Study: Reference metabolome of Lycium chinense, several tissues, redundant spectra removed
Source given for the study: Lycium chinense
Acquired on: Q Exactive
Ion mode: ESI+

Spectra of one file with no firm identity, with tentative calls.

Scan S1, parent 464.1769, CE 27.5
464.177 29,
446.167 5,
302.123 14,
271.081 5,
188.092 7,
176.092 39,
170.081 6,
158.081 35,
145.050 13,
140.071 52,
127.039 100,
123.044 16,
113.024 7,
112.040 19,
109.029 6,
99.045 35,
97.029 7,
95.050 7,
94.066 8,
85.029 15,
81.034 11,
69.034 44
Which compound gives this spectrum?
Ion C19H30NO12+, likely [M+H]+ of C19H29NO12; structure open. Confidence 0.78.
Fragment ions: 69.034: C4H5O+ | 81.034: C5H5O+ | 85.029: C4H5O2+ | 94.066: C6H8N+ | 95.050: C6H7O+ | 97.029: C5H5O2+ | 99.045: C5H7O2+ | 109.029: C6H5O2+ | 112.040: C5H6NO2+ | 113.024: C5H5O3+ | 123.044: C7H7O2+ | 127.039: C6H7O3+ | 140.071: C7H10NO2+ | 145.050: C6H9O4+ | 158.081: C7H12NO3+ | 170.081: C8H12NO3+ | 176.092: C7H14NO4+ | 188.092: C8H14NO4+ | 302.123: C13H20NO7+ | 446.167: C19H28NO11+ (H2O lost) | 464.177: precursor

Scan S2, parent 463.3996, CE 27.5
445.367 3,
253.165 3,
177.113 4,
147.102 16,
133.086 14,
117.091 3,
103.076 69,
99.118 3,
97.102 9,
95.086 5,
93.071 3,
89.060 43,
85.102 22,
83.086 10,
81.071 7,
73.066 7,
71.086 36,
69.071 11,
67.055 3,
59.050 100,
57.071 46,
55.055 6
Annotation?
Ion formula probably C26H55O6+. Confidence 0.56.
Ranked candidates for C26H54O6 [M+H]+: CCCCCCCCCCCCCOCC(C)OCC(C)OCC(C)OCCOCCO (0.40) | not listed (0.60)
Fragment ions: 55.055: C4H7+ | 57.071: C4H9+ | 59.050: C3H7O+ | 69.071: C5H9+ | 71.086: C5H11+ | 73.066: C4H9O+ | 81.071: C6H9+ | 83.086: C6H11+ | 85.102: C6H13+ | 95.086: C7H11+ | 97.102: C7H13+ | 103.076: C5H11O2+ | 147.102: C7H15O3+

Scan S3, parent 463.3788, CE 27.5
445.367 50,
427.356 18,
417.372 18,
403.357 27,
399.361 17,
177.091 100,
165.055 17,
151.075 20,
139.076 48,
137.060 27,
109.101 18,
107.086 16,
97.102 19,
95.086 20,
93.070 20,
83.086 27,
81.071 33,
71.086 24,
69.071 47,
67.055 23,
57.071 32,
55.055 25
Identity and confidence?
Ion C29H51O4+, likely [M+H]+ of C29H50O4; structure open. Confidence 0.85.
Ranked candidates for C29H50O4 [M+H]+: CC1=C(C)C(=O)C2(CCC(C)(O)CCCC(C)CCCC(C)CCCC(C)C)OC2(C)C1=O (0.12) | Alpha-Tocospiro A, CC(=O)C1(O)C(C)=C(C)C(=O)C12CCC(C)(CCCC(C)CCCC(C)CCCC(C)C)O2 (0.08) | CC1=C(CCC(C)(O)CCCC(C)CCCC(C)CCCC(C)C)C(=O)C2(C)OC2(C)C1=O (0.08) | CC(=O)C12OC(C)(CCCC(C)CCCC(C)CCCC(C)C)CCC1(O)C(=O)C(C)=C2C (0.06) | CC1=C(C)C(=O)C2(CCC(C)(CCCC(C)CCCC(C)CCCC(C)C)O2)C(C)(O)C1=O (0.04) | not listed (0.62)
Fragment ions: 55.055: C4H7+ | 57.071: C4H9+ | 67.055: C5H7+ | 69.071: C5H9+ | 71.086: C5H11+ | 81.071: C6H9+ | 83.086: C6H11+ | 93.070: C7H9+ | 95.086: C7H11+ | 97.102: C7H13+ | 107.086: C8H11+ | 109.101: C8H13+ | 137.060: C8H9O2+ | 139.076: C8H11O2+ | 151.075: C9H11O2+ | 165.055: C9H9O3+ | 177.091: C11H13O2+ | 403.357: C27H47O2+ (C2H4O2 lost)

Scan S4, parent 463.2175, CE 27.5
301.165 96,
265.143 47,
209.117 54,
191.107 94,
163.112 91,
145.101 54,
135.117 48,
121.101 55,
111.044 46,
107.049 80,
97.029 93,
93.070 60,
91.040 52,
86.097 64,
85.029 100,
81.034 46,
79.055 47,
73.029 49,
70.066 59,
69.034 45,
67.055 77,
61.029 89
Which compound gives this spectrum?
Neutral losses: C6H10O5 to 301.165. Fragments with one fitting formula: 163.112 C11H15O+, 145.101 C11H13+, 135.117 C10H15+, 121.101 C9H13+, 111.044 C6H7O2+, 107.049 C7H7O+, 97.029 C5H5O2+, 93.070 C7H9+, 91.040 C3H7O3+, 86.097 C5H12N+, 85.029 C4H5O2+, 81.034 C5H5O+, 79.055 C6H7+, 73.029 C3H5O2+. Possible markers: 86.097 (leucine or isoleucine immonium).

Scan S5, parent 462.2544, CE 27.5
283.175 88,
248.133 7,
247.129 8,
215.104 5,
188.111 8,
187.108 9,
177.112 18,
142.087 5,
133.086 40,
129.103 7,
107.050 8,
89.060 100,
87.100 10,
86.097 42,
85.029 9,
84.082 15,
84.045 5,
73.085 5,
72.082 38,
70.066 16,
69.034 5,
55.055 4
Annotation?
Fragments with one fitting formula: 133.086 C6H13O3+, 129.103 C6H13N2O+, 107.050 C7H7O+, 89.060 C4H9O2+, 86.097 C5H12N+, 84.082 C5H10N+, 84.045 C4H6NO+. Possible markers: 133.086 (polyethylene glycol unit), 89.060 (polyethylene glycol unit), 86.097 (leucine or isoleucine immonium).

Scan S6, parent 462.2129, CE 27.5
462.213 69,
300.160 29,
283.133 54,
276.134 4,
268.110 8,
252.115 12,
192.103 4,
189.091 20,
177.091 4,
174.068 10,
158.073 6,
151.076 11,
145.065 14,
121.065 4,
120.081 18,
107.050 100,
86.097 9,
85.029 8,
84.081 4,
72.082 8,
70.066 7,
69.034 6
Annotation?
Neutral losses: C6H10O5 to 300.160. Ranked ion formulas (unconfirmed): C24H32NO8+ (86% of fragment height). If C24H32NO8+: assigned ions: 300.160 C18H22NO3+, 283.133 C18H19O3+, 189.091 C12H13O2+, 177.091 C11H13O2+, 151.076 C9H11O2+, 145.065 C10H9O+, 107.050 C7H7O+, 85.029 C4H5O2+, 69.034 C4H5O+.

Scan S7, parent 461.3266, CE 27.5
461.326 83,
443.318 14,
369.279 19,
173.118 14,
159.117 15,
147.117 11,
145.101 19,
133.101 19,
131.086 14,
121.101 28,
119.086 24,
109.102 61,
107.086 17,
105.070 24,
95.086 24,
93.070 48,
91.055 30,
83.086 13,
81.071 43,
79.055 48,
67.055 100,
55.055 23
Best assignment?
Ion formula probably C28H45O5+.
Fragment ions: 55.055: C4H7+ | 67.055: C5H7+ | 79.055: C6H7+ | 81.071: C6H9+ | 83.086: C6H11+ | 91.055: C7H7+ | 93.070: C7H9+ | 95.086: C7H11+ | 105.070: C8H9+ | 107.086: C8H11+ | 109.102: C8H13+ | 119.086: C9H11+ | 121.101: C9H13+ | 131.086: C10H11+ | 133.101: C10H13+ | 145.101: C11H13+ | 147.117: C11H15+ | 159.117: C12H15+ | 173.118: C9H17O3+ | 369.279: C25H37O2+ (C3H8O3 lost) | 443.318: C28H43O4+ (H2O lost) | 461.326: precursor

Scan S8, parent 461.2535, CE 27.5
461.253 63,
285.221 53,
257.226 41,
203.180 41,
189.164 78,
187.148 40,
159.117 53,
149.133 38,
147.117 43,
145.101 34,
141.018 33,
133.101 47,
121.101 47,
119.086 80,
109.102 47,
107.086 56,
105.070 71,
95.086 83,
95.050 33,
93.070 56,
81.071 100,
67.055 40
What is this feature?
Ion formula probably C26H37O7+. Confidence 0.89.
Fragment ions: 67.055: C5H7+ | 81.071: C6H9+ | 93.070: C7H9+ | 95.050: C6H7O+ | 95.086: C7H11+ | 105.070: C8H9+ | 107.086: C8H11+ | 109.102: C8H13+ | 119.086: C9H11+ | 121.101: C9H13+ | 133.101: C10H13+ | 141.018: C6H5O4+ | 145.101: C11H13+ | 147.117: C11H15+ | 149.133: C11H17+ | 159.117: C12H15+ | 187.148: C14H19+ | 189.164: C14H21+ | 203.180: C15H23+ | 257.226: C19H29+ | 461.253: precursor

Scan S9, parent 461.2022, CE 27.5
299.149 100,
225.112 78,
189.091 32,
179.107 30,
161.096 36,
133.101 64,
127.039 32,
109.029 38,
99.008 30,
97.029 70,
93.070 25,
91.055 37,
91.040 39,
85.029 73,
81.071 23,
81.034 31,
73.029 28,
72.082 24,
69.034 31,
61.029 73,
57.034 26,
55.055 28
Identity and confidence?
Neutral losses: C6H10O5 to 299.149. Fragments with one fitting formula: 161.096 C11H13O+, 133.101 C10H13+, 127.039 C6H7O3+, 109.029 C6H5O2+, 99.008 C4H3O3+, 97.029 C5H5O2+, 93.070 C7H9+, 91.055 C7H7+, 91.040 C3H7O3+, 85.029 C4H5O2+, 81.071 C6H9+, 81.034 C5H5O+, 72.082 C4H10N+. Possible markers: 91.055 (benzyl or tropylium).

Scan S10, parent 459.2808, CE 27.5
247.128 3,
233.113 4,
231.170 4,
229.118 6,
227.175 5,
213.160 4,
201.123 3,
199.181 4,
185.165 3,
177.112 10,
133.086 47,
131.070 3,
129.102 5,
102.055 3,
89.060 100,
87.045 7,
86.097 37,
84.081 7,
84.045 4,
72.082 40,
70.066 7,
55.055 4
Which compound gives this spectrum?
Fragments with one fitting formula: 133.086 C6H13O3+, 89.060 C4H9O2+, 87.045 C4H7O2+, 86.097 C5H12N+, 84.081 C5H10N+. Possible markers: 133.086 (polyethylene glycol unit), 89.060 (polyethylene glycol unit), 86.097 (leucine or isoleucine immonium).

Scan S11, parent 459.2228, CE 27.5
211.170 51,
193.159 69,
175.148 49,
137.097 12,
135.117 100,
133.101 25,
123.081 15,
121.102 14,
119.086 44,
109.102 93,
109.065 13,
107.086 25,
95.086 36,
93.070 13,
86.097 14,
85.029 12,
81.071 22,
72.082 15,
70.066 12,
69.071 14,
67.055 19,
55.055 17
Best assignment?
Neutral losses: C12H20O10 to 135.117. Fragments with one fitting formula: 137.097 C9H13O+, 135.117 C10H15+, 133.101 C10H13+, 123.081 C8H11O+, 121.102 C9H13+, 119.086 C9H11+, 109.102 C8H13+, 109.065 C7H9O+, 107.086 C8H11+, 95.086 C7H11+, 93.070 C7H9+, 86.097 C5H12N+, 85.029 C4H5O2+, 81.071 C6H9+.

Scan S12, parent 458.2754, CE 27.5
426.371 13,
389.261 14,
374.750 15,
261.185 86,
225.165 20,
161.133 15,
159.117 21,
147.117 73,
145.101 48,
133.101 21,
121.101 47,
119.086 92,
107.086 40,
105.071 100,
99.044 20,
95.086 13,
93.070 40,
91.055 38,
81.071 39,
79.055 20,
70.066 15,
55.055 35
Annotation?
Ion formula probably C23H40NO8+. Confidence 0.61.
Fragment ions: 55.055: C4H7+ | 79.055: C6H7+ | 81.071: C6H9+ | 91.055: C7H7+ | 93.070: C7H9+ | 95.086: C7H11+ | 99.044: C5H7O2+ | 105.071: C8H9+ | 107.086: C8H11+ | 119.086: C9H11+ | 121.101: C9H13+ | 133.101: C10H13+ | 145.101: C11H13+ | 147.117: C11H15+ | 159.117: C12H15+ | 161.133: C12H17+ | 225.165: C17H21+ | 261.185: C17H25O2+

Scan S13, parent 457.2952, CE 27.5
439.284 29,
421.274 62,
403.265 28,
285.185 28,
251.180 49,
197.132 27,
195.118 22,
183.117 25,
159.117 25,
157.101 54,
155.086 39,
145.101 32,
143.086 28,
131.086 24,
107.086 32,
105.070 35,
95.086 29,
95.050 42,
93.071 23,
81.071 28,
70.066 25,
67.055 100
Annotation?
Neutral losses: 3 H2O to 403.265. Fragments with one fitting formula: 159.117 C12H15+, 157.101 C12H13+, 155.086 C12H11+, 145.101 C11H13+, 143.086 C11H11+, 131.086 C10H11+, 107.086 C8H11+, 105.070 C8H9+, 95.086 C7H11+, 95.050 C6H7O+, 93.071 C7H9+.

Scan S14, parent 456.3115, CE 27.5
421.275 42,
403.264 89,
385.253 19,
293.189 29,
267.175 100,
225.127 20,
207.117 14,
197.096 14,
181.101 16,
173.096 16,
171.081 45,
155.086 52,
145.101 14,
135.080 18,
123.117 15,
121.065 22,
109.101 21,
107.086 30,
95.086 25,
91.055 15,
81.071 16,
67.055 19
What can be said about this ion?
Neutral losses: H2O + NH3 to 421.275. Ranked ion formulas (unconfirmed): C28H42NO4+ (91% of fragment height). Top candidate: [M+H]+ of C28H41NO4. If C28H42NO4+: fragments: 421.275 C28H37O3+, 403.264 C28H35O2+, 385.253 C28H33O+, 267.175 C19H23O+, 225.127 C16H17O+, 207.117 C16H15+, 197.096 C14H13O+, 181.101 C14H13+, 173.096 C12H13O+, 171.081 C12H11O+, 155.086 C12H11+, 145.101 C11H13+, 135.080 C9H11O+, 123.117 C9H15+, 121.065 C8H9O+, 109.101 C8H13+, 107.086 C8H11+, 95.086 C7H11+, 91.055 C7H7+, 81.071 C6H9+, 67.055 C5H7+.

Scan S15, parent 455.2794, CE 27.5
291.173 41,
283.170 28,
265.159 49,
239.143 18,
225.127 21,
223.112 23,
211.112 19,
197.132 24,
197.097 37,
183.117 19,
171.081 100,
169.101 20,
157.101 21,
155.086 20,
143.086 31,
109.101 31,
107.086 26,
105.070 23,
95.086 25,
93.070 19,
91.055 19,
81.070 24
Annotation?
Tentatively withanolide B, CC1=C(C)C(=O)OC(C(C)C2CCC3C4C5OC5C5(O)CC=CC(=O)C5(C)C4CCC23C)C1 (C28H38O5, [M+H]+). Likely class: Steroids and steroid derivatives. Confidence 0.60.
Ranked candidates for C28H38O5 [M+H]+: withanolide B, CC1=C(C)C(=O)OC(C(C)C2CCC3C4C5OC5C5(O)CC=CC(=O)C5(C)C4CCC23C)C1 (0.60) | not listed (0.40)
Fragment ions: 81.070: C6H9+ | 91.055: C7H7+ | 93.070: C7H9+ | 95.086: C7H11+ | 105.070: C8H9+ | 107.086: C8H11+ | 109.101: C8H13+ | 143.086: C11H11+ | 155.086: C12H11+ | 157.101: C12H13+ | 169.101: C13H13+ | 171.081: C12H11O+ | 183.117: C14H15+ | 197.097: C14H13O+ | 197.132: C15H17+ | 211.112: C15H15O+ | 223.112: C16H15O+ | 225.127: C16H17O+ | 239.143: C17H19O+ | 265.159: C19H21O+ | 283.170: C19H23O2+

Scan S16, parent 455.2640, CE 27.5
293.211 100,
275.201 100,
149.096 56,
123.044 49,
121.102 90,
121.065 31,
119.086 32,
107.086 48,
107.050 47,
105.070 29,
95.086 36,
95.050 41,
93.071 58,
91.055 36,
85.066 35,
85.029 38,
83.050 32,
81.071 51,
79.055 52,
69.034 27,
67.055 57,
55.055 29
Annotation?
Neutral losses: C6H10O5 to 293.211, C6H12O6 to 275.201. Ranked ion formulas (unconfirmed): C24H39O8+ (91% of fragment height). If C24H39O8+: assigned ions: 293.211 C18H29O3+, 275.201 C18H27O2+, 149.096 C10H13O+, 123.044 C7H7O2+, 121.102 C9H13+, 121.065 C8H9O+, 119.086 C9H11+, 107.086 C8H11+, 107.050 C7H7O+, 105.070 C8H9+, 95.086 C7H11+, 95.050 C6H7O+, 93.071 C7H9+, 91.055 C7H7+, 85.066 C5H9O+, 85.029 C4H5O2+, 83.050 C5H7O+, 81.071 C6H9+, 79.055 C6H7+, 69.034 C4H5O+, 67.055 C5H7+, 55.055 C4H7+.

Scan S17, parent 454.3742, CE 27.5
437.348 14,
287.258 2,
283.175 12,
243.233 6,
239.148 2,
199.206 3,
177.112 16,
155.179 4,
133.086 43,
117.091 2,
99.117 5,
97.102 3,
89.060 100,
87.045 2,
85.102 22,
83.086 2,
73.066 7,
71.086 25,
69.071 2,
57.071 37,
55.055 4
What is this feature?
Tentatively CCCCCCCCCCCOCCOCCOCCOCCOCCOCCO or a related isomer (C23H48O7, [M+NH4]+). Confidence 0.67.
Ranked candidates for C23H48O7 [M+NH4]+: CCCCCCCCCCCOCCOCCOCCOCCOCCOCCO (0.67) | not listed (0.33)
Fragment ions: 57.071: C4H9+ | 71.086: C5H11+ | 73.066: C4H9O+ | 85.102: C6H13+ | 89.060: C4H9O2+ | 99.117: C7H15+ | 133.086: C6H13O3+ | 177.112: C8H17O4+ | 243.233: C15H31O2+ | 283.175: C12H27O7+ | 437.348: C23H49O7+ (NH3 lost)

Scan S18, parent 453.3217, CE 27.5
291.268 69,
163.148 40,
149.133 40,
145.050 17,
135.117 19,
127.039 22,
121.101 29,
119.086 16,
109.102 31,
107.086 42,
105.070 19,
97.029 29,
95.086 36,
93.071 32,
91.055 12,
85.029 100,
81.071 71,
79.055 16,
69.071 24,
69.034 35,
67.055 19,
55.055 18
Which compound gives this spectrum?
Ion C26H45O6+, likely [M+H]+ of C26H44O6; structure open. Confidence 0.82.
Fragment ions: 55.055: C4H7+ | 67.055: C5H7+ | 69.034: C4H5O+ | 69.071: C5H9+ | 79.055: C6H7+ | 81.071: C6H9+ | 85.029: C4H5O2+ | 91.055: C7H7+ | 93.071: C7H9+ | 95.086: C7H11+ | 97.029: C5H5O2+ | 105.070: C8H9+ | 107.086: C8H11+ | 109.102: C8H13+ | 119.086: C9H11+ | 121.101: C9H13+ | 127.039: C6H7O3+ | 135.117: C10H15+ | 145.050: C6H9O4+ | 149.133: C11H17+ | 163.148: C12H19+ | 291.268: C20H35O+

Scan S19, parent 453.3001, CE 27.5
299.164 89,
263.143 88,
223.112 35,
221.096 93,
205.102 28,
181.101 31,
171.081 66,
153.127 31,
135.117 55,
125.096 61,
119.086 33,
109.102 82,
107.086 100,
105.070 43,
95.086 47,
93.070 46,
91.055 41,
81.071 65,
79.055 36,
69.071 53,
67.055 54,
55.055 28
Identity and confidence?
Ion formula probably C29H41O4+. Confidence 0.83.
Fragment ions: 55.055: C4H7+ | 67.055: C5H7+ | 69.071: C5H9+ | 79.055: C6H7+ | 81.071: C6H9+ | 91.055: C7H7+ | 93.070: C7H9+ | 95.086: C7H11+ | 105.070: C8H9+ | 107.086: C8H11+ | 109.102: C8H13+ | 119.086: C9H11+ | 125.096: C8H13O+ | 135.117: C10H15+ | 153.127: C10H17O+ | 171.081: C12H11O+ | 181.101: C14H13+ | 205.102: C16H13+ | 221.096: C16H13O+ | 223.112: C16H15O+ | 263.143: C19H19O+ | 299.164: C19H23O3+

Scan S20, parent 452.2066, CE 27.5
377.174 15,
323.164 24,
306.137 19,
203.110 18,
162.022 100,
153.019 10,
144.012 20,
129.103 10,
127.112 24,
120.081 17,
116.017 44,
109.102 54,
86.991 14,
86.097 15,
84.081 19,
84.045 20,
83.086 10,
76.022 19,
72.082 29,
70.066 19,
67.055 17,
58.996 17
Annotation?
Neutral losses: C5H7NO3 to 323.164. Fragments with one fitting formula: 129.103 C6H13N2O+, 127.112 C8H15O+, 120.081 C8H10N+, 109.102 C8H13+, 86.097 C5H12N+, 84.081 C5H10N+, 84.045 C4H6NO+, 83.086 C6H11+. Possible markers: 120.081 (phenylalanine immonium), 86.097 (leucine or isoleucine immonium), 84.081 (lysine or pipecolate immonium). Ranked ion formulas (unconfirmed): C18H34N3O8S+ (81% of fragment height).

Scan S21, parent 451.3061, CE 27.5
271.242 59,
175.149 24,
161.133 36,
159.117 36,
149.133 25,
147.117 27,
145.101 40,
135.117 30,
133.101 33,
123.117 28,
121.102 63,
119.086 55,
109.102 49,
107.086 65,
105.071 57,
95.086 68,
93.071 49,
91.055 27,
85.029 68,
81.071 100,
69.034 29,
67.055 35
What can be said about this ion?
Ion formula probably C26H43O6+. Confidence 0.80.
Fragment ions: 67.055: C5H7+ | 69.034: C4H5O+ | 81.071: C6H9+ | 85.029: C4H5O2+ | 91.055: C7H7+ | 93.071: C7H9+ | 95.086: C7H11+ | 105.071: C8H9+ | 107.086: C8H11+ | 109.102: C8H13+ | 119.086: C9H11+ | 121.102: C9H13+ | 123.117: C9H15+ | 133.101: C10H13+ | 135.117: C10H15+ | 145.101: C11H13+ | 147.117: C11H15+ | 149.133: C11H17+ | 159.117: C12H15+ | 161.133: C12H17+ | 175.149: C13H19+ | 271.242: C20H31+

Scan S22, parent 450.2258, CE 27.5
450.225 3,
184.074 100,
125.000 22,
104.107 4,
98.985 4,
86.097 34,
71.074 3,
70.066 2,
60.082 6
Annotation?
Ion C20H37NO8P+, likely [M+H]+ of C20H36NO8P; structure open. Confidence 0.72.
Ranked candidates for C20H36NO8P [M+H]+: CCCC=CC(=O)OCC(COP(=O)([O-])OCC[N+](C)(C)C)OC(=O)C=CCCC (in silico) (0.12) | not listed (0.88)
Fragment ions: 60.082: C3H10N+ | 86.097: C5H12N+ | 125.000: C2H6O4P+ | 184.074: C5H15NO4P+ | 450.225: precursor
